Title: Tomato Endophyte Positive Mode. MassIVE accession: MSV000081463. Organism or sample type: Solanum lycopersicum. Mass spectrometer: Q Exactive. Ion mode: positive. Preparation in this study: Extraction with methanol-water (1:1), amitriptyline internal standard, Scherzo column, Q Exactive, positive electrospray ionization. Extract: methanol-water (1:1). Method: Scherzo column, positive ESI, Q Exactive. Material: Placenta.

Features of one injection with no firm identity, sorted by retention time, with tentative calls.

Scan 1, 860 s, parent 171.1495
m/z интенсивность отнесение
70.074 0.04
72.045 1.00 C3H6NO+
83.086 0.37 C6H11+
87.975 0.04
89.071 0.99 C3H9N2O+
111.081 0.21 C7H11O+
113.060 0.15
125.097 0.06 C8H13O+
125.108 0.21 C7H13N2+
129.147 0.08
140.107 0.05 C8H14NO+
171.149 0.99 C9H19N2O+ (precursor)
-> Likely formula C9H18N2O ([M+H]+, ion C9H19N2O+). Estimated probability 0.87.
Chance of each structure for C9H18N2O [M+H]+: 3-Cyclohexyl-1,1-dimethylurea, CN(C)C(=O)NC1CCCCC1 (0.14) | not listed (0.86)

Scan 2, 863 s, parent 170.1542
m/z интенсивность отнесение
83.960 0.02
110.068 0.04
111.117 0.10 C8H15+
115.869 0.02
124.084 0.03
128.144 1.00 C8H18N+
170.154 0.38 C10H20NO+ (precursor)
-> Likely formula C10H19NO ([M+H]+, ion C10H20NO+). Estimated probability 0.88.
Chance of each structure for C10H19NO [M+H]+: N-oct-7-enylacetamide, C=CCCCCCCNC(C)=O (0.12) | not listed (0.88)

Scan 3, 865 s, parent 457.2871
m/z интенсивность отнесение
76.044 0.04
98.863 0.04
171.055 0.06
204.035 0.04
213.239 0.04
289.098 0.45 C16H18O3P+
326.038 0.05
345.162 0.53 C20H26O3P+
401.224 1.00 C24H34O3P+
457.290 0.06 C28H42O3P+ (precursor)
-> Likely formula C28H41O3P ([M+H]+, ion C28H42O3P+). Estimated probability 0.70.
Chance of each structure for C28H41O3P [M+H]+: CC(C)(C)c1cc(C(C)(C)C)c2op(O)oc3c(C(C)(C)C)cc(C(C)(C)C)cc3c2c1 (0.27) | not listed (0.73)

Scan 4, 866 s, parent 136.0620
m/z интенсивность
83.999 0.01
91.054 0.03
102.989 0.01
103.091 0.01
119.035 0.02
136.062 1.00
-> The ion is C5H6N5+.

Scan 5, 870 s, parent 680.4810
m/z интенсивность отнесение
327.078 0.55 C18H16O4P+
366.119 0.06
383.141 0.36 C22H24O4P+
439.203 0.47 C26H32O4P+
495.267 1.00 C30H40O4P+
551.328 0.62 C34H48O4P+
607.390 0.69 C38H56O4P+
617.413 0.07 C40H58O3P+
663.457 0.49 C42H64O4P+
680.480 0.07 C42H67NO4P+ (precursor)
-> [M+NH4]+ of C42H63O4P; best candidate, uncertain: Tris(2,4-di-tert-butylphenyl)phosphate, CC(C)(C)c1ccc(OP(=O)(Oc2ccc(C(C)(C)C)cc2C(C)(C)C)Oc2ccc(C(C)(C)C)cc2C(C)(C)C)c(C(C)(C)C)c1. Likely class: Organic phosphoric acids and derivatives. Estimated probability 0.69.
Chance of each structure for C42H63O4P [M+NH4]+: Tris(2,4-di-tert-butylphenyl)phosphate, CC(C)(C)c1ccc(OP(=O)(Oc2ccc(C(C)(C)C)cc2C(C)(C)C)Oc2ccc(C(C)(C)C)cc2C(C)(C)C)c(C(C)(C)C)c1 (0.69) | tris(3,5-ditert-butylphenyl) phosphate, CC(C)(C)c1cc(OP(=O)(Oc2cc(C(C)(C)C)cc(C(C)(C)C)c2)Oc2cc(C(C)(C)C)cc(C(C)(C)C)c2)cc(C(C)(C)C)c1 (0.04) | not listed (0.27)

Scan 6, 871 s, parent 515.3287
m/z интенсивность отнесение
73.876 0.01
147.117 0.03
195.099 0.02
197.036 0.25 C9H10O3P+
215.048 0.10 C9H12O4P+
291.078 0.65 C15H16O4P+
347.099 0.03
347.142 0.75 C19H24O4P+
403.204 1.00 C23H32O4P+
429.441 0.02
447.346 0.03
459.267 0.58 C27H40O4P+
515.327 0.16 C31H48O4P+ (precursor)
-> Likely formula C31H47O4P ([M+H]+, ion C31H48O4P+). Estimated probability 0.82.

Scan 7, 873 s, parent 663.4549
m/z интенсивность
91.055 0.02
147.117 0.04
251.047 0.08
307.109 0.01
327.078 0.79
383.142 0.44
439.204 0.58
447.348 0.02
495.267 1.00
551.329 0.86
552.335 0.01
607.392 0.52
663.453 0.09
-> Neutral losses: C4H8 to 607.392. Candidate ion formulas, none certain: C42H64O4P+ (score 0.57, explains 100%). Top candidate: [M+H]+ of C42H63O4P. Assuming C42H64O4P+: peaks explained: 607.392 C38H56O4P+, 551.329 C34H48O4P+, 495.267 C30H40O4P+, 439.204 C26H32O4P+, 383.142 C22H24O4P+, 327.078 C18H16O4P+, 251.047 C12H12O4P+, 147.117 C11H15+. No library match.

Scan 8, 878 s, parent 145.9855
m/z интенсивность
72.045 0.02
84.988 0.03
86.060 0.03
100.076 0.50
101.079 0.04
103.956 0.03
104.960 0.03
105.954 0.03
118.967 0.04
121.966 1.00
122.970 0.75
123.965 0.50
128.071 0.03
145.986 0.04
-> Likely inorganic or metal-containing ion. Estimated probability 0.80.

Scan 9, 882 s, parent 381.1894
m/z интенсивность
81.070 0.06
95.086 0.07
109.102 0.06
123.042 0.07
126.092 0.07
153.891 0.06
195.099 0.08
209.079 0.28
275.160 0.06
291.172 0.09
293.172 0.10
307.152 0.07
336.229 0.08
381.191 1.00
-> By mass alone: 126.092 C7H12NO+, 109.102 C8H13+, 95.086 C7H11+, 81.070 C6H9+. No formula scored well. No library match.

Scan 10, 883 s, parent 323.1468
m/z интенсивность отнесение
86.108 0.03
112.939 0.04
123.080 0.05 C8H11O+
203.107 0.04 C13H15O2+
205.081 0.04
209.078 0.06 C9H14NaO4+
235.131 0.09 C12H20NaO3+
265.103 0.06
296.371 0.04
323.147 1.00 C15H24NaO6+ (precursor)
-> Ion formula probably C15H24NaO6+. Estimated probability 0.71.

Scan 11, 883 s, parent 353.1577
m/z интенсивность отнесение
70.976 0.06
74.924 0.06
82.064 0.05
123.042 0.10 C5H8NaO2+
123.081 0.08 C8H11O+
125.021 0.08 C4H6NaO3+
162.001 0.06
163.073 0.06 C8H12NaO2+
181.084 0.07 C8H14NaO3+
209.079 0.28 C9H14NaO4+
265.141 0.26 C13H22NaO4+
295.115 0.08 C13H20NaO6+
295.151 0.08 C14H24NaO5+
353.157 1.00 C16H26NaO7+ (precursor)
-> Likely formula C16H26O7 ([M+Na]+, ion C16H26NaO7+). This scan alone may not settle the call. Estimated probability 0.76.

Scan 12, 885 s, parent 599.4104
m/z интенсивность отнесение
93.070 0.15 C7H9+
105.070 0.18 C8H9+
119.086 0.21 C9H11+
121.101 0.18 C9H13+
145.102 0.17 C11H13+
147.081 0.23 C10H11O+
151.076 0.15 C9H11O2+
157.102 0.16 C12H13+
165.091 0.62 C10H13O2+
183.117 0.13 C14H15+
203.143 0.26 C14H19O+
221.154 1.00 C14H21O2+
247.170 0.15 C16H23O2+
599.406 0.32 C40H55O4+ (precursor)
-> Ion formula probably C40H55O4+. Estimated probability 0.81.

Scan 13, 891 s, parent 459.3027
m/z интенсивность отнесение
91.054 0.02
95.049 0.15
115.039 0.03
235.053 0.89 C12H12O3P+
291.115 0.60 C16H20O3P+
307.347 0.03
347.178 1.00 C20H28O3P+
403.242 0.20 C24H36O3P+
447.346 0.04
-> Likely formula C28H43O3P ([M+H]+, ion C28H44O3P+). Likely class: Benzene and substituted derivatives. Estimated probability 0.89.
Chance of each structure for C28H43O3P [M+H]+: bis(2,4-ditert-butylphenyl) hydrogen phosphite, CC(C)(C)c1ccc(OP(O)Oc2ccc(C(C)(C)C)cc2C(C)(C)C)c(C(C)(C)C)c1 (0.49) | bis(3,5-ditert-butylphenyl) hydrogen phosphite, CC(C)(C)c1cc(OP(O)Oc2cc(C(C)(C)C)cc(C(C)(C)C)c2)cc(C(C)(C)C)c1 (0.03) | bis(3,4-ditert-butylphenyl) hydrogen phosphite, CC(C)(C)c1ccc(OP(O)Oc2ccc(C(C)(C)C)c(C(C)(C)C)c2)cc1C(C)(C)C (0.03) | not listed (0.45)

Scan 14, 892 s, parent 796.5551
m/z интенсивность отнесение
77.030 0.03
83.086 0.04 C6H11+
94.067 0.04
211.130 0.07 C10H20NaO3+
268.192 0.05 C15H26NO3+
292.223 0.13
406.189 0.04
462.358 0.52
527.319 0.05 C26H48NaO9+
786.282 0.05
796.555 1.00 C42H79NNaO11+ (precursor)
-> [M+Na]+ of C42H79NO11; a weak lead is Rhizoleucinoside, CCCCCCCC(CC(=O)NC(CO)CC(C)C)OC(=O)CC(CCCCCCC)OC(=O)CC(CCCCCCC)OC1OC(C)C(O)C(O)C1O or something close to it. Likely class: Fatty Acyls. Estimated probability 0.65.
Chance of each structure for C42H79NO11 [M+Na]+: Rhizoleucinoside, CCCCCCCC(CC(=O)NC(CO)CC(C)C)OC(=O)CC(CCCCCCC)OC(=O)CC(CCCCCCC)OC1OC(C)C(O)C(O)C1O (0.65) | not listed (0.35)

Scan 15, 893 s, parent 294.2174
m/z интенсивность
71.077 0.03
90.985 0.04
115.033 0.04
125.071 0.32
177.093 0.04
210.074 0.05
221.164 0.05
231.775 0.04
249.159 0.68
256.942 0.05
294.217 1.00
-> Neutral losses: C2H7N to 249.159. By mass alone: 125.071 C6H9N2O+. Candidate ion formulas, none certain: C16H28N3O2+ (score 0.49, explains 53%). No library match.

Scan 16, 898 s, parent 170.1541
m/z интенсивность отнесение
80.997 0.02
107.918 0.02
111.117 0.14 C8H15+
128.143 1.00 C8H18N+
170.154 0.46 C10H20NO+ (precursor)
-> Likely formula C10H19NO ([M+H]+, ion C10H20NO+). Estimated probability 0.88.

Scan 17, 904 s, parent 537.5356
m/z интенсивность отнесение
95.086 0.02
104.864 0.01
111.081 0.02
150.856 0.01
248.980 0.01
281.295 0.23 C18H37N2+
282.279 1.00 C18H36NO+
299.306 0.18 C18H39N2O+
375.082 0.02
447.366 0.01
476.236 0.02
537.537 0.02 C34H69N2O2+ (precursor)
-> Likely N-[2-(hexadecanoylamino)ethyl]hexadecanamide, CCCCCCCCCCCCCCCC(=O)NCCNC(=O)CCCCCCCCCCCCCCC or a close isomer (C34H68N2O2, [M+H]+). Likely class: Fatty Acyls. Estimated probability 0.72.
Chance of each structure for C34H68N2O2 [M+H]+: N-[2-(hexadecanoylamino)ethyl]hexadecanamide, CCCCCCCCCCCCCCCC(=O)NCCNC(=O)CCCCCCCCCCCCCCC (0.72) | 2-hexyl-N-[2-(2-hexyldecanoylamino)ethyl]decanamide, CCCCCCCCC(CCCCCC)C(=O)NCCNC(=O)C(CCCCCC)CCCCCCCC (0.04) | not listed (0.24)

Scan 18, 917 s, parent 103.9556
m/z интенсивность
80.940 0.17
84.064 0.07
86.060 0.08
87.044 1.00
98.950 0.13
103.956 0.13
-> No formula scored well. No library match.

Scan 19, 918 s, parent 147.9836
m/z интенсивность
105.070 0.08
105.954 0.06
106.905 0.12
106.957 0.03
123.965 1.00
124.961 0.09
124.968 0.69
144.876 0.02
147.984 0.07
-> Likely inorganic or metal-containing ion. Estimated probability 0.80.

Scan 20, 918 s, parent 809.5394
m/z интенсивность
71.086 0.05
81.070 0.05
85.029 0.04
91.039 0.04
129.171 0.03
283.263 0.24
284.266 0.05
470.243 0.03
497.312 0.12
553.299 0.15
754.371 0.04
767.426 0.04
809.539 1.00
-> By mass alone: 91.039 C3H7O3+, 85.029 C4H5O2+, 81.070 C6H9+, 71.086 C5H11+. No formula scored well. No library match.

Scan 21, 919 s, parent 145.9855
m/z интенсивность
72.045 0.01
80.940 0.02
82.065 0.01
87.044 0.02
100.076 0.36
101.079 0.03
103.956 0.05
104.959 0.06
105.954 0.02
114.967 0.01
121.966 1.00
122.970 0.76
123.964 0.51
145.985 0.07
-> Likely inorganic or metal-containing ion. Estimated probability 0.80.

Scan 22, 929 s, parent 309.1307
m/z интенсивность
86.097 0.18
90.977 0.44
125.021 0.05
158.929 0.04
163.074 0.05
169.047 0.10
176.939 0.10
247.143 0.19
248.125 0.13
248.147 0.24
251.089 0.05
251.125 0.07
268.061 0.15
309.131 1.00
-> Neutral losses: C6H10O4 to 163.074. By mass alone: 86.097 C5H12N+. No formula scored well. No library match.

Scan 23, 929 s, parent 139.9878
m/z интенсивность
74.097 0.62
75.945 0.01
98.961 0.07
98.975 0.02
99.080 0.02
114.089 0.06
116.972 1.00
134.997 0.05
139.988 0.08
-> Likely inorganic or metal-containing ion. This scan alone may not settle the call. Estimated probability 0.78.

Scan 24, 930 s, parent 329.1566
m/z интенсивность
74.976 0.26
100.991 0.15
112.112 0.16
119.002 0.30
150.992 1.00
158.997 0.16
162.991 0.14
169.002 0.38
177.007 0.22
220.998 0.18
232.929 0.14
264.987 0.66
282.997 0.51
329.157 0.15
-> Ion formula probably C14H26NaO7+. This scan alone may not settle the call. Some main peaks are unassigned, so the spectrum may be mixed.

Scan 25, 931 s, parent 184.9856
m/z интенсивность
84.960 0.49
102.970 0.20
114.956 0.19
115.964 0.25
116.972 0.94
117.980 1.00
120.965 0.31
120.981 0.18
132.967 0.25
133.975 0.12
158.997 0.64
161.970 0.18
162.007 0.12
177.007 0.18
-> Likely inorganic or metal-containing ion. Estimated probability 0.80.

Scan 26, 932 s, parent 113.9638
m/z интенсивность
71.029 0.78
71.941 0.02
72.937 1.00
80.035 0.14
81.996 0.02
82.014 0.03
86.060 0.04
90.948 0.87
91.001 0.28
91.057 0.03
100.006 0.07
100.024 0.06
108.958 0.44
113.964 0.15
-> Reads as iron adduct ion (FeC2H4NO+). Estimated probability 0.97.

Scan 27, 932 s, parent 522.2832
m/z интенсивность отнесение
81.070 0.33 C6H9+
88.039 0.81 C3H6NO2+
93.070 0.11 C7H9+
95.086 0.28 C7H11+
98.984 0.33 H4O4P+
106.050 0.44 C3H8NO3+
109.101 0.13 C8H13+
155.011 0.29 C3H8O5P+
173.021 0.09 C3H10O6P+
245.227 0.09 C18H29+
263.237 0.21 C18H31O+
337.274 1.00 C21H37O3+
350.270 0.09 C21H36NO3+
447.347 0.09
-> Tentatively the lipid LPS 18:2 (C24H44NO9P, [M+H]+). Estimated probability 0.67.

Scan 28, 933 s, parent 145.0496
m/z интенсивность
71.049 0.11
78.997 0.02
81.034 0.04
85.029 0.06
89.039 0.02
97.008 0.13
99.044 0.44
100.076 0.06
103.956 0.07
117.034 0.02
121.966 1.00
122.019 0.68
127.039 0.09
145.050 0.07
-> The ion is C6H9O4+. May be an in-source fragment. Some main peaks are unassigned, so the spectrum may be mixed.

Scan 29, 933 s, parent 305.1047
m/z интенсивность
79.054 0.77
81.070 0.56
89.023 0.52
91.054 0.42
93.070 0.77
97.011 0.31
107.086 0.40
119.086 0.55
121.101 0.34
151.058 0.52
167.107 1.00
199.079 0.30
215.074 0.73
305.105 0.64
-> Candidate ion formulas, none certain: C13H21O6S+ (score 0.56, explains 100%). Top candidate: [M+H]+ of C13H20O6S. Assuming C13H21O6S+: main product ions: 215.074 C10H15O3S+, 199.079 C10H15O2S+, 167.107 C10H15O2+, 151.058 C9H11S+, 121.101 C9H13+, 119.086 C9H11+, 107.086 C8H11+, 97.011 C5H5S+, 93.070 C7H9+, 91.054 C7H7+, 89.023 C3H5O3+, 81.070 C6H9+, 79.054 C6H7+. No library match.
